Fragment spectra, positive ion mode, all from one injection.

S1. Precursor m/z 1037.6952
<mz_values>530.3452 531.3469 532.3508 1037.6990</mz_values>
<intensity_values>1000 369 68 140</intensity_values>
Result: Ion formula C58H98N2NaO12+; adduct and structure open. This ion alone may not settle the call. Some main peaks are unassigned, so the spectrum may be mixed. RT = 1560 s

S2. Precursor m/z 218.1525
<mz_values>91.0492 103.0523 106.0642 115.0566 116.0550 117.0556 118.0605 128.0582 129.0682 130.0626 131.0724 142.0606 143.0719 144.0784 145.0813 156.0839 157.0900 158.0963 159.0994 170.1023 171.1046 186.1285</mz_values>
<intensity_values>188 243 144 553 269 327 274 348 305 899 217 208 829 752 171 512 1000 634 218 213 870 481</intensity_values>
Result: Best ion formula, uncertain: C14H20NO+. Some main peaks are unassigned, so the spectrum may be mixed. RT = 1537 s

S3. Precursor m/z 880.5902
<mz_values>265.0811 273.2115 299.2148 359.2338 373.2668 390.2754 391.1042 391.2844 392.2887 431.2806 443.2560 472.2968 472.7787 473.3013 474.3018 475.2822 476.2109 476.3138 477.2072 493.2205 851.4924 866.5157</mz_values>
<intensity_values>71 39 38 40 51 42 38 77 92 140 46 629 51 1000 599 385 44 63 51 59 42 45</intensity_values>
<label>"" "" "" "" "" "C25H37NNaO+" "" "" "" "" "" "" "" "" "" "" "" "" "" "C27H34NaO7+" "" ""</label>
Result: Best ion formula, uncertain: C50H83NNaO10+. This ion alone may not settle the call. RT = 1620 s

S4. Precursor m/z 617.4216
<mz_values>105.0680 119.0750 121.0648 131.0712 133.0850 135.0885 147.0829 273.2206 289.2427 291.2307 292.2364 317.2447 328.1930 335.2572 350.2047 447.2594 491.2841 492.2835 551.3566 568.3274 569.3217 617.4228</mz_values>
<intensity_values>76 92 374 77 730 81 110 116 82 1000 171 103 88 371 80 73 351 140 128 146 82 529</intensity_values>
<label>"" "" "C8H9O+" "C6H11O3+" "C6H13O3+" "" "" "C19H29O+" "" "C19H31O2+" "" "C21H33O2+" "" "C21H35O3+" "" "C22H39O9+" "C24H43O10+" "" "C31H51O8+ loss of C2H10O2" "" "" "C33H61O10+ precursor"</label>
Result: Likely formula C33H60O10 ([M+H]+, ion C33H61O10+). RT = 1802 s.
Chance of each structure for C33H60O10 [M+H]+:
- 22% Nonoxynol-9, CCCCCCCCCc1ccc(OCCOCCOCCOCCOCCOCCOCCOCCOCCO)cc1
- 5% CCC(C)CC(C)(CC)c1ccc(OCCOCCOCCOCCOCCOCCOCCOCCOCCO)cc1
- 5% CCCCCCCCCc1ccccc1OCCOCCOCCOCCOCCOCCOCCOCCOCCO
- 3% CCC(C)CCC(CC)c1ccc(OCCOCCOCCOCCOCCOCCOCCOCCOCCO)cc1
- 3% CCCCCCC(C)(C)c1ccc(OCCOCCOCCOCCOCCOCCOCCOCCOCCO)cc1
- 62% something else

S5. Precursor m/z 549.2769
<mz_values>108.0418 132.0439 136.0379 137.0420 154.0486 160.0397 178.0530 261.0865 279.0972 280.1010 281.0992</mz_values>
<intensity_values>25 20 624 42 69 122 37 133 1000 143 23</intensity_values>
<label>"" "" "C7H6NO2+" "" "C7H8NO3+" "C9H6NO2+" "" "C13H13N2O4+" "C13H15N2O5+" "" ""</label>
Result: Best ion formula, uncertain: C28H41N2O9+. RT = 1754 s

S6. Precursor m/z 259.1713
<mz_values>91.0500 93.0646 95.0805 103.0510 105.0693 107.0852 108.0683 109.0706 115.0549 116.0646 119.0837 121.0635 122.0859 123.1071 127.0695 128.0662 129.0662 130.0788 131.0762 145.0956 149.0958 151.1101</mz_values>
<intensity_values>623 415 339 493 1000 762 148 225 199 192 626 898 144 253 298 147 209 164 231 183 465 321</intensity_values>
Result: Best ion formula, uncertain: C17H23O2+. Some main peaks are unassigned, so the spectrum may be mixed. RT = 1571 s

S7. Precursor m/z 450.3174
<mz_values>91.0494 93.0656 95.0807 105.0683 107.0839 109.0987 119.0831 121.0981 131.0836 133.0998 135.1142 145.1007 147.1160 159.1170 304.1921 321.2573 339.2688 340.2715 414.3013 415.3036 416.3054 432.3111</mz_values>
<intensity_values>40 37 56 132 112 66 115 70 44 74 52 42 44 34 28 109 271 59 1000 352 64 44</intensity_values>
<label>"" "" "" "C8H9+" "" "" "" "" "" "C10H13+" "" "C11H13+" "C11H15+" "" "" "C24H33+" "C24H35O+" "" "C26H40NO3+ loss of 2 H2O" "" "" "C26H42NO4+ loss of H2O"</label>
Result: [M+H]+ of C26H43NO5; best candidate, uncertain: glycodeoxycholic acid, CC(CCC(=O)NCC(=O)O)C1CCC2C3CCC4CC(O)CCC4(C)C3CC(O)C12C. Likely class: Steroids and steroid derivatives. RT = 1642 s.
Chance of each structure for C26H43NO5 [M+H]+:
- 70% glycodeoxycholic acid, CC(CCC(=O)NCC(=O)O)C1CCC2C3CCC4CC(O)CCC4(C)C3CC(O)C12C
- 5% Glycoursodeoxycholic acid, CC(CCC(=O)NCC(=O)O)C1CCC2C3C(O)CC4CC(O)CCC4(C)C3CCC12C
- 25% something else

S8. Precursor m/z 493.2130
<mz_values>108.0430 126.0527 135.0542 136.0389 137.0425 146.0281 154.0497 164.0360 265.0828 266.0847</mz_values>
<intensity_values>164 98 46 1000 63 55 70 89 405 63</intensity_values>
<label>"C6H6NO+" "" "C7H7N2O+" "C7H6NO2+" "" "" "C7H8NO3+" "C8H6NO3+" "C12H13N2O5+" ""</label>
Result: Best ion formula, uncertain: C24H33N2O9+. RT = 1587 s

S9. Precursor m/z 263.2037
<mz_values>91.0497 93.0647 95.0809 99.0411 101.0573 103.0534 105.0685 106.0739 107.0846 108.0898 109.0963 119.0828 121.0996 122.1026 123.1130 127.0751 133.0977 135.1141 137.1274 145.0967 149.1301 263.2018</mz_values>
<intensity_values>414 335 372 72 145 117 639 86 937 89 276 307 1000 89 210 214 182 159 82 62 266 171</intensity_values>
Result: Best ion formula, uncertain: C17H27O2+. Some main peaks are unassigned, so the spectrum may be mixed. RT = 1585 s

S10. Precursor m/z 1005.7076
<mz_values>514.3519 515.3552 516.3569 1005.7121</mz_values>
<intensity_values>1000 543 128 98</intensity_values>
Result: Best ion formula, uncertain: C58H98N2NaO10+. RT = 1668 s

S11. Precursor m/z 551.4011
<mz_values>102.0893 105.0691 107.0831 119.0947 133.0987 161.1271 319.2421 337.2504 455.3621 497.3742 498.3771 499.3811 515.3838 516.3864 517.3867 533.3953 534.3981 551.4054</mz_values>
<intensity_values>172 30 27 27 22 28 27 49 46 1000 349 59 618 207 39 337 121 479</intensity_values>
<label>"" "" "" "" "" "" "" "C19H33N2O3+" "C29H47N2O2+ loss of C2H8O4" "C31H49N2O3+ loss of 3 H2O" "" "" "C31H51N2O4+ loss of 2 H2O" "" "" "C31H53N2O5+ loss of H2O" "" "C31H55N2O6+ precursor"</label>
Result: Likely formula C31H54N2O6 ([M+H]+, ion C31H55N2O6+). Likely class: Steroids and steroid derivatives. RT = 1579 s.
Chance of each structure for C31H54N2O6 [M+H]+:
- 49% Murecholamide, CC(=O)N(O)CCCCCNC(=O)CCC(C)C1CCC2C3C(O)CC4CC(O)CCC4(C)C3CC(O)C12C
- 51% something else

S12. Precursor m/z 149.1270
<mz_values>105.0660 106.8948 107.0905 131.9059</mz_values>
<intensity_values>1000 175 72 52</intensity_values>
<label>"C3H9N2O2+ loss of C3H8" "" "" ""</label>
Result: Best ion formula, uncertain: C6H17N2O2+. RT = 1502 s

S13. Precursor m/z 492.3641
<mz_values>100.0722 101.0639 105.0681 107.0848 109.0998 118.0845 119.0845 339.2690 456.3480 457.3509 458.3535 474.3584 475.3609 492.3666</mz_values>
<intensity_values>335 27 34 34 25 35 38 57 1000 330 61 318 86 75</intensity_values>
<label>"" "" "" "" "" "" "" "" "C29H46NO3+ loss of 2 H2O" "" "" "C29H48NO4+ loss of H2O" "" "C29H50NO5+ precursor"</label>
Result: Likely formula C29H49NO5 ([M+H]+, ion C29H50NO5+). RT = 1665 s.
Chance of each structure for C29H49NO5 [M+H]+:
- 6% CC(CCC(=O)NCCCCC(=O)O)C1CCC2C3CC(O)C4CC(O)CCC4(C)C3CCC12C (in silico)
- 4% Val-UDCA, CC(C)C(NC(=O)CCC(C)C1CCC2C3C(O)CC4CC(O)CCC4(C)C3CCC12C)C(=O)O
- 90% something else

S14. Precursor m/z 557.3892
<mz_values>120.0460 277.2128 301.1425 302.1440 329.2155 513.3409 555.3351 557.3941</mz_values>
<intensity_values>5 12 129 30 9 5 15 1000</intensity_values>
<label>"C7H6NO+" "" "" "" "C21H29O3+" "" "" "C31H54N2NaO5+ precursor"</label>
Result: Likely formula C31H54N2O5 ([M+Na]+, ion C31H54N2NaO5+). This ion alone may not settle the call. RT = 1660 s

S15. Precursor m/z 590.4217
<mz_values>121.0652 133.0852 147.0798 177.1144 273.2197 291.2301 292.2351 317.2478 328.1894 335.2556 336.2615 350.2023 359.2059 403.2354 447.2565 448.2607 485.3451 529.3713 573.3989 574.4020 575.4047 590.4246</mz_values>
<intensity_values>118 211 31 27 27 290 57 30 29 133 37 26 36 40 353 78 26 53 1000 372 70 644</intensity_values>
<label>"C8H9O+" "" "" "" "" "C19H31O2+" "" "" "" "" "" "" "" "" "C22H39O9+" "" "" "C29H53O8+ loss of C2H7NO" "C31H57O9+ loss of NH3" "" "" "C31H60NO9+ precursor"</label>
Result: Best ion formula, uncertain: C31H60NO9+. RT = 1798 s

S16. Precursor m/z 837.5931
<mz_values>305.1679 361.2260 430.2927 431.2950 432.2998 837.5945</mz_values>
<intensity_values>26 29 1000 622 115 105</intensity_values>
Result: Likely formula C24H41NO4 ([2M+Na]+, ion C48H82N2NaO8+). This ion alone may not settle the call. RT = 1532 s

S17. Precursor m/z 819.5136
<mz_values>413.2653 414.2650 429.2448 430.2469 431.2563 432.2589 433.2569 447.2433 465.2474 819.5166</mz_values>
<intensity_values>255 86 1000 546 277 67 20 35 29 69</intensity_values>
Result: Best ion formula, uncertain: C48H76KO8+. This ion alone may not settle the call. RT = 1611 s

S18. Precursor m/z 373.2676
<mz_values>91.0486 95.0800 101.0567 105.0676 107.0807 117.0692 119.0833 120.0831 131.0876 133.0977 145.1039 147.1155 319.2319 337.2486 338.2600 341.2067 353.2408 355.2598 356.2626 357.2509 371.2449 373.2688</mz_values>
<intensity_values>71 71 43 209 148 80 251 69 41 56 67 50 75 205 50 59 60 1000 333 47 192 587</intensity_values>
<label>"C2H7N2O2+" "" "" "C3H9N2O2+" "C3H11N2O2+" "C9H9+" "C4H11N2O2+" "" "C10H11+" "C5H13N2O2+" "" "C11H15+" "" "C19H33N2O3+ loss of 2 H2O" "" "" "" "C19H35N2O4+ loss of H2O" "" "" "" "C19H37N2O5+ precursor"</label>
Result: Best ion formula, uncertain: C19H37N2O5+. RT = 1496 s.
Chance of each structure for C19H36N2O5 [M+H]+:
- 43% Lipoxamycin, CC(C)CCCC(=O)CCCCCCC(=O)CCN(O)C(=O)C(N)CO
- 57% something else

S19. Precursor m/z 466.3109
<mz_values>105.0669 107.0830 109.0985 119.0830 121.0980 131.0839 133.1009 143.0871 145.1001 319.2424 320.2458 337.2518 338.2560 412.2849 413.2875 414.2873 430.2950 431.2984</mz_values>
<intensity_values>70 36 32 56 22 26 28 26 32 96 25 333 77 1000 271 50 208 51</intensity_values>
<label>"" "" "" "" "" "" "" "" "" "C24H31+" "" "C24H33O+" "" "C26H38NO3+ loss of 3 H2O" "" "" "C26H40NO4+ loss of 2 H2O" ""</label>
Result: [M+H]+ of C26H43NO6; best candidate, uncertain: glycocholic acid, CC(CCC(=O)NCC(=O)O)C1CCC2C3C(O)CC4CC(O)CCC4(C)C3CC(O)C12C. RT = 1526 s.
Chance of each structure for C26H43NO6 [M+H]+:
- 58% glycocholic acid, CC(CCC(=O)NCC(=O)O)C1CCC2C3C(O)CC4CC(O)CCC4(C)C3CC(O)C12C
- 12% CC(CCC(=O)NCC(=O)O)C1CCC2C3(O)CCC4CC(O)CCC4(C)C3CC(O)C12C
- 30% something else

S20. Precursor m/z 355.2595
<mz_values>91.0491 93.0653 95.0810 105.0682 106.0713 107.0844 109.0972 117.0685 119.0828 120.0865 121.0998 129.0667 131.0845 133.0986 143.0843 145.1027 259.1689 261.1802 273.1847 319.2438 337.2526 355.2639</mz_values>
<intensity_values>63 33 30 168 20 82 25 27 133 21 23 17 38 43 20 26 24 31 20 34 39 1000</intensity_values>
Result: Best ion formula, uncertain: C24H35O2+. RT = 1622 s

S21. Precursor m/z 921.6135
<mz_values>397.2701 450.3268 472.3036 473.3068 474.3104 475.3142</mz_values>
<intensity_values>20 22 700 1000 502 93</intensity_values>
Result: Best ion formula, uncertain: C52H86N2NaO10+. RT = 1642 s

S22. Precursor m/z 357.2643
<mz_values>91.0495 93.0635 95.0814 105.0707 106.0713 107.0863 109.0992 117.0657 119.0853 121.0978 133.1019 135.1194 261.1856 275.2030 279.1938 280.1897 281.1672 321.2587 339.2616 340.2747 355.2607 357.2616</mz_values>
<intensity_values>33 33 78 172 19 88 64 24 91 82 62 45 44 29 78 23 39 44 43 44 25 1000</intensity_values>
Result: Best ion formula, uncertain: C20H37O5+. RT = 1603 s

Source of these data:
Sample origin: Streptomyces
Acquired on: GCT
Setting: marine sponge-associated
Material: bacterial culture isolated from marine sponge
Study: Streptomyces from around Sabang island
Keywords: Marine Bacteria, Streptomyces
